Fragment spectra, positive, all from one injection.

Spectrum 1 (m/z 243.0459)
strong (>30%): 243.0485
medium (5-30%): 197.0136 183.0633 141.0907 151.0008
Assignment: Ion formula probably C8H12NaO7+. This ion alone may not settle the call. tR 58 s.

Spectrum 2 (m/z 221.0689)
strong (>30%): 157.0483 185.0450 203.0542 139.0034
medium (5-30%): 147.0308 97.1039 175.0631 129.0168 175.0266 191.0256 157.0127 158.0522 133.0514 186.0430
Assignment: Neutral losses: CH2O2 to 175.0631, C2H6O to 175.0266. tR 92 s.

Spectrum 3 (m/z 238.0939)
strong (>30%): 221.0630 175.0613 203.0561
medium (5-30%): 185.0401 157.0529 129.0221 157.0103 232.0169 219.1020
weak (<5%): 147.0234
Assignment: Ion formula probably C8H16NO7+. This scan alone may not settle the call. Much of the strong signal is not assigned to this ion. tR 98 s.

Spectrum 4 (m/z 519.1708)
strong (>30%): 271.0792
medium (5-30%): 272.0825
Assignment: Likely formula C10H16O7 ([2M+Na]+, ion C20H32NaO14+). This ion alone may not settle the call. Confidence 0.87. tR 169 s.

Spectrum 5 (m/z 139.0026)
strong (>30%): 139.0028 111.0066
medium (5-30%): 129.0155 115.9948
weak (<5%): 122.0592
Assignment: Likely formula C6H2O4 ([M+H]+, ion C6H3O4+). Confidence 0.74. tR 170 s.
Fragment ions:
  111.0066 C5H3O3+ (loss of CO)
  139.0028 precursor
Chance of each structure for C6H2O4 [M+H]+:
  hexa-1,5-diene-1,3,4,6-tetrone, O=C=CC(=O)C(=O)C=C=O: 0.14
  3,7-dioxatricyclo[4.1.1.02,4]octa-1,4,6(8)-triene-5,8-diol, Oc1c2c(O)c3c(c1O2)O3: 0.06
  not listed: 0.80

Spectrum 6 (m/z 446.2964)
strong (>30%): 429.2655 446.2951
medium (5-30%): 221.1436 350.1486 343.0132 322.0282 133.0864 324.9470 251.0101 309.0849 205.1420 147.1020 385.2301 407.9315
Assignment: The ion is C19H44NO10+. This scan alone may not settle the call. tR 181 s.

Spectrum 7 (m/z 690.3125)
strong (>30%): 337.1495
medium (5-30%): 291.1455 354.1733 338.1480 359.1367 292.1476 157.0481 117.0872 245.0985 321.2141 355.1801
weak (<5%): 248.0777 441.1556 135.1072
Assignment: Likely formula C14H24O9 ([2M+NH4]+, ion C28H52NO18+). This ion alone may not settle the call. Confidence 0.77. tR 193 s.
Fragment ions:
  248.0777 C9H14NO7+
  291.1455 C13H23O7+
  337.1495 C14H25O9+
  354.1733 C14H28NO9+
  359.1367 C19H21NO6+•

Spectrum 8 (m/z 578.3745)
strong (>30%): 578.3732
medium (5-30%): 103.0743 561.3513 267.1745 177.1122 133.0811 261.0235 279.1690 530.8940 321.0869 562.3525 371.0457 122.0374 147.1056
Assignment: Ion formula probably C25H56NO13+. Confidence 0.90. tR 196 s.
Fragment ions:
  103.0743 C5H11O2+
  122.0374 C7H6O2+•
  177.1122 C8H17O4+
  267.1745 C19H23O+
  561.3513 C25H53O13+ (loss of NH3)
  578.3732 precursor

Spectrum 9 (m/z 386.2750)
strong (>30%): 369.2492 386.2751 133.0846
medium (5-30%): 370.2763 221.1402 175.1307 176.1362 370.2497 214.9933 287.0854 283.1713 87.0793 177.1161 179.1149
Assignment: Neutral losses: NH3 to 369.2492. tR 204 s.

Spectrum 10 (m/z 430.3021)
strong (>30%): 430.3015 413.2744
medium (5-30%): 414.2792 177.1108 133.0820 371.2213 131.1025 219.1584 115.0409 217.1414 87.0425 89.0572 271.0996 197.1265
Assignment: Tentative formulas, best first: C23H41N3NaO3+ (54% of fragment height). Neutral losses: NH3 to 413.2744. tR 209 s.

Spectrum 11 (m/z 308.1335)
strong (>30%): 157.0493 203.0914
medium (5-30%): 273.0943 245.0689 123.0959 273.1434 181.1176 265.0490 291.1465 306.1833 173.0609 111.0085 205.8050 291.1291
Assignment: Ion formula probably C12H22NO8+. Confidence 0.61. tR 214 s.
Fragment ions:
  111.0085 C5H3O3+
  157.0493 C7H9O4+
  173.0609 C11H9O2+
  203.0914 C9H15O5+
Chance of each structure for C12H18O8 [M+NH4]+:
  3-acetyloxy-5-ethoxy-3-ethoxycarbonyl-5-oxopentanoic acid, CCOC(=O)CC(CC(=O)O)(OC(C)=O)C(=O)OCC: 0.10
  CCOC(=O)CC(O)(CC(=O)OC(C)=O)C(=O)OCC: 0.04
  4-acetyloxy-5-ethoxy-3-ethoxycarbonyl-5-oxopentanoic acid, CCOC(=O)C(CC(=O)O)C(OC(C)=O)C(=O)OCC: 0.03
  not listed: 0.83

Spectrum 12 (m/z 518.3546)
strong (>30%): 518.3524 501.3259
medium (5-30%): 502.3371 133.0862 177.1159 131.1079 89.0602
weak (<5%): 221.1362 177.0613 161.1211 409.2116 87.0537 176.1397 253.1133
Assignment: Neutral losses: NH3 to 501.3259. Small ions: 131.1079 C7H15O2+, 89.0602 C4H9O2+. tR 219 s.

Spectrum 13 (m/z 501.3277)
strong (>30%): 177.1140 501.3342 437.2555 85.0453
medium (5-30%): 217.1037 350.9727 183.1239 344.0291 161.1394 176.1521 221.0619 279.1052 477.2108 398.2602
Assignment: Small ions: 161.1394 C6H17N4O+. tR 220 s.

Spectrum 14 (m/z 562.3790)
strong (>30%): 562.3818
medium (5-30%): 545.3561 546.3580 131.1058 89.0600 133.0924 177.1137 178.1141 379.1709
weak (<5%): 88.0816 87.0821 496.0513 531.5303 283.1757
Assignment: Neutral losses: NH3 to 545.3561. Small ions: 89.0600 C4H9O2+. tR 223 s.

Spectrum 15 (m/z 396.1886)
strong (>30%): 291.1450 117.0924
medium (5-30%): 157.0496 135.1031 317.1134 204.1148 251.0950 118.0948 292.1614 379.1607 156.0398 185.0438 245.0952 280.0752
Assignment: Neutral losses: NH3 to 379.1607. tR 225 s.

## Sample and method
Organism or sample type: Homo sapiens
Acquired on: maXis
Preparation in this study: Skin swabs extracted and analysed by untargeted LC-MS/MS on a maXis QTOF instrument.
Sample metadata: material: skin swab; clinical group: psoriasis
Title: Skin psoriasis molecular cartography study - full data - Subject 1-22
